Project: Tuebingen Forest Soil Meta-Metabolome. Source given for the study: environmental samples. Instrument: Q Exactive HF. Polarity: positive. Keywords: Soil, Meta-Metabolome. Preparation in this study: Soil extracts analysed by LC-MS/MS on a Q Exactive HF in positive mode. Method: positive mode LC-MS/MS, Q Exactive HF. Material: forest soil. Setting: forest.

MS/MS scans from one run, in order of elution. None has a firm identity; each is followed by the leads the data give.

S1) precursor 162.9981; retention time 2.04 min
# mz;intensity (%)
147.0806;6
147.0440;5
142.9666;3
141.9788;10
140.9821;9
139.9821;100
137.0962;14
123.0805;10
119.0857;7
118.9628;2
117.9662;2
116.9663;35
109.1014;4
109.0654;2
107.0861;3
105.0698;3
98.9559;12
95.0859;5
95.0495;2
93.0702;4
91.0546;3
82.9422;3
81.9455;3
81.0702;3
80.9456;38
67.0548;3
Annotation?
Likely inorganic or metal-containing ion. This scan alone may not settle the call. Confidence 0.78.

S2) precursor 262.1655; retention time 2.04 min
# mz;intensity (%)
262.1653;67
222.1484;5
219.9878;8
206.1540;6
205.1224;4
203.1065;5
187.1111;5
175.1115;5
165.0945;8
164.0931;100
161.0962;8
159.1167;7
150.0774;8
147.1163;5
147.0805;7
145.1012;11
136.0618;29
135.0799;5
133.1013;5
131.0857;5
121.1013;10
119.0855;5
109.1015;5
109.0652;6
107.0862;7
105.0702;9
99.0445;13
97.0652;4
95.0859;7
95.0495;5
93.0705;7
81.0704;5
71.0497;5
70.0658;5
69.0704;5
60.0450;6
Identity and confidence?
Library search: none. Formula: undetermined. Fragments with one fitting formula: 164.0931 C7H10N5+, 150.0774 C6H8N5+, 109.1015 C8H13+, 99.0445 C5H7O2+, 95.0859 C7H11+, 71.0497 C4H7O+.

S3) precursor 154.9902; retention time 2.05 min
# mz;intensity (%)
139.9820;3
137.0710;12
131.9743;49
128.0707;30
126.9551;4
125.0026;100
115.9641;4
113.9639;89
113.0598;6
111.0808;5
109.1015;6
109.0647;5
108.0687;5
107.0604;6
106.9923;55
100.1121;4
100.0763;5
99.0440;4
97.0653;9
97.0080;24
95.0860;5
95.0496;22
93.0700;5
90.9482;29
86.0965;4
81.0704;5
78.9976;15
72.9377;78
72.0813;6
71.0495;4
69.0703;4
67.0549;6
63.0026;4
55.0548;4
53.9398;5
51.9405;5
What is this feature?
Reads as iron adduct ion (FeC4H7N2O+). Confidence 0.90.

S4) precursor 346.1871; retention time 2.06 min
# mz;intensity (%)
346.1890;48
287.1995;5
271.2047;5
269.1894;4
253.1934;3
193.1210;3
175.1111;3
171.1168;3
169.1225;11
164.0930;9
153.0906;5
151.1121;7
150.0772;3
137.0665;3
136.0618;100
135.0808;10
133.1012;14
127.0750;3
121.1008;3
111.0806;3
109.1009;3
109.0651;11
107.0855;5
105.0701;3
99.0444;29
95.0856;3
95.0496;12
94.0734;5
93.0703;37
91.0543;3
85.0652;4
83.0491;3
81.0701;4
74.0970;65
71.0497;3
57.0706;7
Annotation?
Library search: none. Formula: undetermined. Fragments with one fitting formula: 169.1225 C10H17O2+, 164.0930 C7H10N5+, 151.1121 C10H15O+, 135.0808 C9H11O+, 109.0651 C7H9O+, 107.0855 C8H11+, 99.0444 C5H7O2+, 95.0496 C6H7O+, 93.0703 C7H9+.

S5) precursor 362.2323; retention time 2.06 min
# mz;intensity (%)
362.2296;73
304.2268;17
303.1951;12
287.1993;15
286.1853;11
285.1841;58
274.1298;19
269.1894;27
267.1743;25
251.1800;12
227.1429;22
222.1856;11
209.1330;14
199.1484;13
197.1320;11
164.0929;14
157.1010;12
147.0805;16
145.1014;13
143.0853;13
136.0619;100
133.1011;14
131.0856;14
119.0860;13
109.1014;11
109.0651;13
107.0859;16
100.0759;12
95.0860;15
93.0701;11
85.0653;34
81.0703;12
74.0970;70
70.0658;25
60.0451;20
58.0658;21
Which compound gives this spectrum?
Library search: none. Formula: undetermined. Fragments with one fitting formula: 164.0929 C7H10N5+, 143.0853 C11H11+, 119.0860 C9H11+, 109.1014 C8H13+, 109.0651 C7H9O+, 107.0859 C8H11+, 100.0759 C5H10NO+, 95.0860 C7H11+, 93.0701 C7H9+, 85.0653 C5H9O+, 81.0703 C6H9+.

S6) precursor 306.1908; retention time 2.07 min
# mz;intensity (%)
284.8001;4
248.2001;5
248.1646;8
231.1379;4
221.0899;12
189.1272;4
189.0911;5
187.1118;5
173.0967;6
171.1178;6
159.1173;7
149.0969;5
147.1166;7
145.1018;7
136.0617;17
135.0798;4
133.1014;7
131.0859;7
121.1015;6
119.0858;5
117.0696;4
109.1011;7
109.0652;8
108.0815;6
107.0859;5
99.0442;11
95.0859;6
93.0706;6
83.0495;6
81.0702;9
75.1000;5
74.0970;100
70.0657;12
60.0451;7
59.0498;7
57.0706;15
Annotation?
Ion formula probably C14H28NO6+. This scan alone may not settle the call. Confidence 0.79.
Assigned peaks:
- 57.0706 C4H9+
- 59.0498 C3H7O+
- 81.0702 C6H9+
- 83.0495 C5H7O+
- 93.0706 C7H9+
- 95.0859 C7H11+
- 99.0442 C5H7O2+
- 107.0859 C8H11+ (loss of C6H17NO6)
- 109.0652 C7H9O+ (loss of C7H19NO5)
- 109.1011 C8H13+ (loss of C6H15NO6)
- 119.0858 C9H11+ (loss of C5H17NO6)
- 135.0798 C9H11O+ (loss of C5H17NO5)
- 149.0969 C10H13O+ (loss of C4H15NO5)
- 173.0967 C12H13O+ (loss of C2H15NO5)
- 187.1118 C13H15O+ (loss of CH13NO5)
- 189.0911 C12H13O2+ (loss of C2H15NO4)
- 189.1272 C13H17O+ (loss of CH11NO5)

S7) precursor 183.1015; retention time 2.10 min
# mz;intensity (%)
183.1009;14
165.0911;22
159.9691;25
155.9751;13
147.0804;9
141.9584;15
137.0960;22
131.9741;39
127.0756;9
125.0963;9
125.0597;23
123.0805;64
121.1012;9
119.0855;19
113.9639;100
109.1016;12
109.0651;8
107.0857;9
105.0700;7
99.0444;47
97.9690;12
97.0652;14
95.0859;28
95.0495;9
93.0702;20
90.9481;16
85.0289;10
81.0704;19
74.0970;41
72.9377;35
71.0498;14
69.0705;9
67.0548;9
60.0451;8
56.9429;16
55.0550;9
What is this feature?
Ion C10H15O3+, likely [M+H]+ of C10H14O3; structure open.

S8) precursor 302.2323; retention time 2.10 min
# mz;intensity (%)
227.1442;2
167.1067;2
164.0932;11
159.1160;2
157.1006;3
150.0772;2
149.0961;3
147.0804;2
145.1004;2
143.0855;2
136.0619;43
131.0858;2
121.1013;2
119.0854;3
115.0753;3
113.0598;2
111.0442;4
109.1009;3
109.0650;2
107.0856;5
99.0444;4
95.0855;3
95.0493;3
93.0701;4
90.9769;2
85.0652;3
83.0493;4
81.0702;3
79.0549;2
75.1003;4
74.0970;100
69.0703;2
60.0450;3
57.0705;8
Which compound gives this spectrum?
Ion formula probably C16H32NO4+. Confidence 0.88.
Assigned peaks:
- 57.0705 C4H9+
- 99.0444 C5H7O2+
- 107.0856 C8H11+ (loss of C8H21NO4)
